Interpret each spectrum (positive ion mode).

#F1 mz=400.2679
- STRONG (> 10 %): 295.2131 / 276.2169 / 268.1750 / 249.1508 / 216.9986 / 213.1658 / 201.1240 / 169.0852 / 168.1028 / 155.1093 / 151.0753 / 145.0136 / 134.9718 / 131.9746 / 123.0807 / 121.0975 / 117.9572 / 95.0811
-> Tentative composition C21H38NO6+. Confidence 0.63. Retention 384 s.
Peak assignments: 123.0807: C8H11O+ | 145.0136: C5H5O5+ | 151.0753: C9H11O2+ | 168.1028: C9H14NO2+ | 169.0852: C9H13O3+ | 268.1750: C11H26NO6+ | 276.2169: C14H30NO4+ | 295.2131: C14H31O6+

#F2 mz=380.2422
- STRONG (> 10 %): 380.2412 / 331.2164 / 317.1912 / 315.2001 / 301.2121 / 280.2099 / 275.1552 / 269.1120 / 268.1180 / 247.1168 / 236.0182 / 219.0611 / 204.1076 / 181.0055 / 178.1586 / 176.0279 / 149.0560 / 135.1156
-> Tentative composition C19H35NNaO5+. This ion alone may not settle the call. Retention 388 s.

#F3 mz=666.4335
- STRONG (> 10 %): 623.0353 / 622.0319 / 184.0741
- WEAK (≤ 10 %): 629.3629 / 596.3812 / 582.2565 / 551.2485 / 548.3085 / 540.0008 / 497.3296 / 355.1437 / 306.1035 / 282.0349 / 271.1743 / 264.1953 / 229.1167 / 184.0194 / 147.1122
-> Tentative composition C33H65NO10P+. Much of the strong signal is not assigned to this ion. Retention 393 s.

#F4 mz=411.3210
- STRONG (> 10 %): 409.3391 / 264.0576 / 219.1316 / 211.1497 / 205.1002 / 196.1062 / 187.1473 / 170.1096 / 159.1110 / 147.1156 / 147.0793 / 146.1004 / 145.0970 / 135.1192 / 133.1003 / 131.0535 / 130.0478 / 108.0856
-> Tentative composition C23H43N2O4+. Much of the strong signal is not assigned to this ion. Retention 395 s.

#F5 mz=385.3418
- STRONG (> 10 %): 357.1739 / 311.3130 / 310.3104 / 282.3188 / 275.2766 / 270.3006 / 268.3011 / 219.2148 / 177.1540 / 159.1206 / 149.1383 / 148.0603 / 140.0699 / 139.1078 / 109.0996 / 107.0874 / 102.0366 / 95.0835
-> Tentative composition C22H45N2O3+. Much of the strong signal is not assigned to this ion. Retention 399 s.

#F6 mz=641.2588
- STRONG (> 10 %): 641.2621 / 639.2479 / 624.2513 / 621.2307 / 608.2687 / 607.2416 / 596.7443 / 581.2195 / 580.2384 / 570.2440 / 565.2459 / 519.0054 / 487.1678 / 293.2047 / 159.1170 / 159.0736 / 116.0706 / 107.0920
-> Small ions: 159.1170 C12H15+, 116.0706 C5H10NO2+. No formula scored well. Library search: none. Retention 401 s.

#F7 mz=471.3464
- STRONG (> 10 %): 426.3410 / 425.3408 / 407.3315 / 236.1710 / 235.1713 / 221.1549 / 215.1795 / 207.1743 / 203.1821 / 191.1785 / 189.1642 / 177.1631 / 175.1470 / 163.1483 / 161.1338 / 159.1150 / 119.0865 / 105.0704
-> Likely formula C30H46O4 ([M+H]+, ion C30H47O4+). Confidence 0.82. Retention 402 s.
Peak assignments: 105.0704: C8H9+ | 119.0865: C9H11+ | 161.1338: C12H17+ | 163.1483: C12H19+ | 175.1470: C13H19+ | 177.1631: C13H21+ | 189.1642: C14H21+ | 191.1785: C14H23+ | 207.1743: C14H23O+ | 215.1795: C16H23+ | 221.1549: C14H21O2+ | 235.1713: C15H23O2+ | 407.3315: C29H43O+ (loss of CH2O2 + H2O) | 425.3408: C29H45O2+ (loss of CH2O2)

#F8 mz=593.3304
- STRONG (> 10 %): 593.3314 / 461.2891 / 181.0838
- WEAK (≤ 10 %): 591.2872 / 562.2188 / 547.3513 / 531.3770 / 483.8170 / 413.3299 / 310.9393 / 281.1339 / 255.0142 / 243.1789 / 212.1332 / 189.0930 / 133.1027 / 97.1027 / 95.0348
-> Precursor loses C5H8O4 to 461.2891. No formula scored well. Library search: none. Retention 408 s.

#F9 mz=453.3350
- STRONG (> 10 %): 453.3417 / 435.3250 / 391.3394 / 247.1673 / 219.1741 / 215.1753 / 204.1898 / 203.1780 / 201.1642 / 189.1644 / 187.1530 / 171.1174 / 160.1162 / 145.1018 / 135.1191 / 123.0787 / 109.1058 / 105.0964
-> The ion is C30H45O3+. Retention 420 s.

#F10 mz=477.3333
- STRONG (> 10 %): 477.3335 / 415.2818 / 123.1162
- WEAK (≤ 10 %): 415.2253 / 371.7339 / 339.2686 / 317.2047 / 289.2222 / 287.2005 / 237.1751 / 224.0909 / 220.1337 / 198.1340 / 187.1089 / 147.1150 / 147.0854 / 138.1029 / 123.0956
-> The ion is C30H46NaO3+. This ion alone may not settle the call. Retention 422 s.

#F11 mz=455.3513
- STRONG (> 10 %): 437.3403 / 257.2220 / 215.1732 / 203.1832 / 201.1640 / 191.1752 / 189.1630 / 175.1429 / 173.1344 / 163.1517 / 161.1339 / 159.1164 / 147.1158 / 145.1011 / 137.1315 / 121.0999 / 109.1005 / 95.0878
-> The ion is C30H47O3+. Much of the strong signal is not assigned to this ion. Retention 428 s.

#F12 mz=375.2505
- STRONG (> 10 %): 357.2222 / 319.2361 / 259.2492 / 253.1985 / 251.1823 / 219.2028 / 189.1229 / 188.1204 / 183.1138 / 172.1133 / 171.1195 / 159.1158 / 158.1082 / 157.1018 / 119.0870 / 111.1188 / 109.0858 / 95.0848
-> Small ions: 172.1133 C12H14N+, 157.1018 C12H13+. No formula scored well. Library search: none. Retention 431 s.

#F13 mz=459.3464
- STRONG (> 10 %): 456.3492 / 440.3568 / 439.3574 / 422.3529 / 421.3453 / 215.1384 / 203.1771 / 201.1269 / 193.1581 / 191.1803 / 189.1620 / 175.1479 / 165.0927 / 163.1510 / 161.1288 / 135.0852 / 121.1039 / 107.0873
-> Tentative composition C29H47O4+. Much of the strong signal is not assigned to this ion. Retention 445 s.

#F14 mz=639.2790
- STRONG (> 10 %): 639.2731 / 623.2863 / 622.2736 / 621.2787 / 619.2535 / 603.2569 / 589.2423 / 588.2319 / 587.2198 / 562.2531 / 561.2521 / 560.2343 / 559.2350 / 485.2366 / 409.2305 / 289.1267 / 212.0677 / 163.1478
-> Tentative composition C36H39N4O7+. This scan alone may not settle the call. Confidence 0.65. Retention 449 s.
Peak assignments: 163.1478: C12H19+ | 212.0677: C8H10N3O4+ | 559.2350: C34H31N4O4+ (loss of C2H8O3) | 560.2343: C35H32N2O5+• | 561.2521: C34H33N4O4+ (loss of C2H6O3) | 589.2423: C35H33N4O5+ (loss of CH6O2) | 603.2569: C36H35N4O5+ (loss of 2 H2O)

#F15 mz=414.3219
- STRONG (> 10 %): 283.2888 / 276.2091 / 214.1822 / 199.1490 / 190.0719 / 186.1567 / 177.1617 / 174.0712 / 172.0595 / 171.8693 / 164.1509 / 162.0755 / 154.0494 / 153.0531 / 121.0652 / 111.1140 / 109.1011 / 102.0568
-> Small ions: 109.1011 C8H13+. No formula scored well. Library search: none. Retention 451 s.

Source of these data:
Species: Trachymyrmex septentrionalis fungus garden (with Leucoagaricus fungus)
Instrument: maXis
Sample metadata: method: UPLC C18 reversed phase, maXis Q-TOF, ESI positive; setting: North Carolina (colony collection site); latitude and longitude as deposited: 34.41 N, 78.98 W; material: fungus garden; extract: dichloromethane-methanol 2:1; health: healthy
Data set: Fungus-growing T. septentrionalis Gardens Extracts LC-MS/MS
Tags: Trachymyrmex septentrionalis
Repository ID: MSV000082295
